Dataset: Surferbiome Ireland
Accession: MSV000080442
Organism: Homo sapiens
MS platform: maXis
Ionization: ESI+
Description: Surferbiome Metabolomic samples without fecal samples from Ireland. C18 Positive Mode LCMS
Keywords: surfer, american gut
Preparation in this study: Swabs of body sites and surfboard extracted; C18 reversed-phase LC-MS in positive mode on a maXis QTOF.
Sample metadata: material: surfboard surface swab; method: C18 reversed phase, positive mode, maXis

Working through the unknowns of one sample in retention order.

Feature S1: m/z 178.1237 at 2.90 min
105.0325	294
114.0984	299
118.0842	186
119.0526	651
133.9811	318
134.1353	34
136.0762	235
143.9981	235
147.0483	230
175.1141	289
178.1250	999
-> Mass differences fit C3H6 to 136.0762. By mass alone: 136.0762 C8H10NO+. Possible markers: 136.0762 (tyrosine immonium).

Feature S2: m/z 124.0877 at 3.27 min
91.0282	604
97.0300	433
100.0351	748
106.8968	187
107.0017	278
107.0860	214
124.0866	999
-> By mass alone: 107.0860 C8H11+.

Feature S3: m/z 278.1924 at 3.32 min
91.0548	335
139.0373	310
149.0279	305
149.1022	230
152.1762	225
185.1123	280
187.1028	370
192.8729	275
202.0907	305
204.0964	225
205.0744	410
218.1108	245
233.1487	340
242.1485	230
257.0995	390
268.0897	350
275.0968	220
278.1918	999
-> Tentative composition C20H24N+. This scan alone may not settle the call. Much of the strong signal is not assigned to this ion.

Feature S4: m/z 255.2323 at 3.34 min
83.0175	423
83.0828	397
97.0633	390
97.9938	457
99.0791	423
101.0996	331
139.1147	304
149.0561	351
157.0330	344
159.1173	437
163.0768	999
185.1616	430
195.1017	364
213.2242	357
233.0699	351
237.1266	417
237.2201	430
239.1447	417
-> Tentative composition C16H31O2+. Much of the strong signal is not assigned to this ion.

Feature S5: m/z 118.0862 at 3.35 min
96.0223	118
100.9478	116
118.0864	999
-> Tentative composition C5H12NO2+. This scan alone may not settle the call.

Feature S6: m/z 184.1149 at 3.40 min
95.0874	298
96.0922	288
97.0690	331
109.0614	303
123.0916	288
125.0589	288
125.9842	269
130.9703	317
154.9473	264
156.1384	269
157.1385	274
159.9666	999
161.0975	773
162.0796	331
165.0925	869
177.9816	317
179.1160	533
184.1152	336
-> Not annotated.

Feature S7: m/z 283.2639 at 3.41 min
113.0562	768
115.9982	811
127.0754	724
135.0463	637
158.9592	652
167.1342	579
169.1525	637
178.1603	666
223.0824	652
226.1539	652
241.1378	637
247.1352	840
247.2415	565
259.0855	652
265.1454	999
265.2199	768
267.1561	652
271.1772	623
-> Tentative composition C18H35O2+. Much of the strong signal is not assigned to this ion.

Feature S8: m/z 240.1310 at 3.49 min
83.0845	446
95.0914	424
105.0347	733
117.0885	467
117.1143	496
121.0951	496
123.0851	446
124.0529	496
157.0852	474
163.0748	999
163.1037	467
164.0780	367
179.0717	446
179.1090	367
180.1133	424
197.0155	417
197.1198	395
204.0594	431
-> By mass alone: 83.0845 C6H11+.

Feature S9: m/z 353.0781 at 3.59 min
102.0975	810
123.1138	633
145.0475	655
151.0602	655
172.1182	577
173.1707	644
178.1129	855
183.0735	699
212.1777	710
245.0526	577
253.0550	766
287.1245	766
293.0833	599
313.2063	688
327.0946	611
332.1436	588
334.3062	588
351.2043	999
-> No confident match or formula.

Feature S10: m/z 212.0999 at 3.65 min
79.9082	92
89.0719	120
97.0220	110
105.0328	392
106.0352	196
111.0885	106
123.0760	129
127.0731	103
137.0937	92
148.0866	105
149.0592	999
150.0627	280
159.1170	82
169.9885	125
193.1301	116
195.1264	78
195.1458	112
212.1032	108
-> By mass alone: 89.0719 C3H9N2O+.

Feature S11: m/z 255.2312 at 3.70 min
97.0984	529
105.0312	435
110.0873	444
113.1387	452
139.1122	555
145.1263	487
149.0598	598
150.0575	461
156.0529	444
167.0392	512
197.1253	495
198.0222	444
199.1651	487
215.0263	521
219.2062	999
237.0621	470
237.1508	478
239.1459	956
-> Tentative composition C16H31O2+. This scan alone may not settle the call. Much of the strong signal is not assigned to this ion.

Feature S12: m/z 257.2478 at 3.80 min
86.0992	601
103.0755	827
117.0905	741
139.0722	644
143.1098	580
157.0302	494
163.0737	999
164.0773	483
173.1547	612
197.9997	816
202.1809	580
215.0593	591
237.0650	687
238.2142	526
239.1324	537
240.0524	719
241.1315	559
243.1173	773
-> By mass alone: 173.1547 C10H21O2+.

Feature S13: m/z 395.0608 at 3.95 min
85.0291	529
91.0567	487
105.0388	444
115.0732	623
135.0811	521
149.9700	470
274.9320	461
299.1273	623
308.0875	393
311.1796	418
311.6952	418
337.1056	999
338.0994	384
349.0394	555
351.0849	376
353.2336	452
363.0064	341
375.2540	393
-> By mass alone: 135.0811 C9H11O+, 85.0291 C4H5O2+.

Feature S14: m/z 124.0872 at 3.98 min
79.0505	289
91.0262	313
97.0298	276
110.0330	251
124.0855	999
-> Likely formula C6H9N3 ([M+H]+, ion C6H10N3+).

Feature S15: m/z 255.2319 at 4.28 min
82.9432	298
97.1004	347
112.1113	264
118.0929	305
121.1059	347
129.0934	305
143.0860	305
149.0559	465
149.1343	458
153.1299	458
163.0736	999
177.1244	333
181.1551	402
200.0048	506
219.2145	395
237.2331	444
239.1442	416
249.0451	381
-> Tentative composition C16H31O2+. Much of the strong signal is not assigned to this ion.

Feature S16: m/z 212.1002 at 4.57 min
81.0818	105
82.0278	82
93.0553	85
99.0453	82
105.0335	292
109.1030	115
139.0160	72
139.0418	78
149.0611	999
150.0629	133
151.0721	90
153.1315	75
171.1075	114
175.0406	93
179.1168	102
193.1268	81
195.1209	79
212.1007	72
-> By mass alone: 93.0553 C3H9O3+.

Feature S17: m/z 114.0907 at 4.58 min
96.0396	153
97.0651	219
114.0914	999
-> Tentative composition C6H12NO+. Another ion of the same compound would help confirm this.
Peak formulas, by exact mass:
- 114.0914 precursor
- 97.0651 C6H9O+ loss of NH3

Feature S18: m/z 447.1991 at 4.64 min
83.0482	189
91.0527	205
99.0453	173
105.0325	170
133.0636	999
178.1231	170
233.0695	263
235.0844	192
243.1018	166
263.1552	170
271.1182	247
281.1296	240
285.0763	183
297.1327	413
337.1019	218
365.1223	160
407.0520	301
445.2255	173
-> Tentative composition C24H31O8+. This scan alone may not settle the call.

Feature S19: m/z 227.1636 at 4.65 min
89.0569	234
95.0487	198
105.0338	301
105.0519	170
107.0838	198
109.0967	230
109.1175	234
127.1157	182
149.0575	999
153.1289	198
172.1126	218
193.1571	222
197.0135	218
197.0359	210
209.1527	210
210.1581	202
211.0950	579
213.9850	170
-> Tentative composition C13H23O3+. This scan alone may not settle the call. Much of the strong signal is not assigned to this ion.

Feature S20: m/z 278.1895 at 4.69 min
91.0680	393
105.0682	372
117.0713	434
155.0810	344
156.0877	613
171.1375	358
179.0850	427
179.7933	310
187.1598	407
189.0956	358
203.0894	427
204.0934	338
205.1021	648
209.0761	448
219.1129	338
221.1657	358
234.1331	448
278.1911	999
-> Composition C20H24N+; not identified further. This scan alone may not settle the call. Much of the strong signal is not assigned to this ion.

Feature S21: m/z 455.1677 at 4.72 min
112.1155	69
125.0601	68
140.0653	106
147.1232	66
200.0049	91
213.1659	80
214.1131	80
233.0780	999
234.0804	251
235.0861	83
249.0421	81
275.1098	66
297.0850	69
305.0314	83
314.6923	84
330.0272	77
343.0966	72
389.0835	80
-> By mass alone: 147.1232 C5H15N4O+, 125.0601 C7H9O2+.

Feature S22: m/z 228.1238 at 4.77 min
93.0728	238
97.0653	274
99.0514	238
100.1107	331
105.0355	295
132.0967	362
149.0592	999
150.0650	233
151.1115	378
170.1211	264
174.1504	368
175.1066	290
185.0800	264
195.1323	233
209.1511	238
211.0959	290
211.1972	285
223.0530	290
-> Tentative composition C11H18NO4+. Much of the strong signal is not assigned to this ion.

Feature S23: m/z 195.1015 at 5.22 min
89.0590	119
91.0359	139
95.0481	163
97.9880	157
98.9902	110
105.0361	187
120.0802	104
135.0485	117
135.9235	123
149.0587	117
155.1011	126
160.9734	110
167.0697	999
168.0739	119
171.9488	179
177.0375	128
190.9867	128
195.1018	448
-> Mass differences fit C2H4 to 167.0697, C2H6O to 149.0587. By mass alone: 120.0802 C8H10N+, 89.0590 C4H9O2+. Candidate ion formulas, none certain: C11H15O3+, score 0.14. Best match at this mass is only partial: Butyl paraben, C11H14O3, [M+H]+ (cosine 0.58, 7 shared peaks).

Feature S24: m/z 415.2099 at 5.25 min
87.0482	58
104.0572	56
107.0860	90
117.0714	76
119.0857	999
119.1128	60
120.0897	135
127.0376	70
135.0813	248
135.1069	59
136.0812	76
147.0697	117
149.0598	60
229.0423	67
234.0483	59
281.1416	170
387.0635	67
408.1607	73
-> Tentatively CC(=O)OC1(C)C(OC(=O)C2(C)OC2C)CCC2(C)CC(=O)C(=C(C)C)CC21 (C22H32O6, [M+Na]+). Likely class: Prenol lipids.
Peak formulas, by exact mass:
- 149.0598 C9H9O2+
- 135.0813 C9H11O+
- 127.0376 C4H8NaO3+
- 119.0857 C9H11+
- 107.0860 C8H11+
Candidates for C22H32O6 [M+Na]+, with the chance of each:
- CC(=O)OC1(C)C(OC(=O)C2(C)OC2C)CCC2(C)CC(=O)C(=C(C)C)CC21: 54%
- none of these: 46%

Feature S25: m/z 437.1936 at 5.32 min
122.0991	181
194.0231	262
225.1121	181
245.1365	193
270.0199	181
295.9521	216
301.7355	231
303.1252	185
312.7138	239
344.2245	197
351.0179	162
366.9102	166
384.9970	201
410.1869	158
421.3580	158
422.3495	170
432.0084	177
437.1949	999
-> Tentative composition C24H30NaO6+. This scan alone may not settle the call. Much of the strong signal is not assigned to this ion.
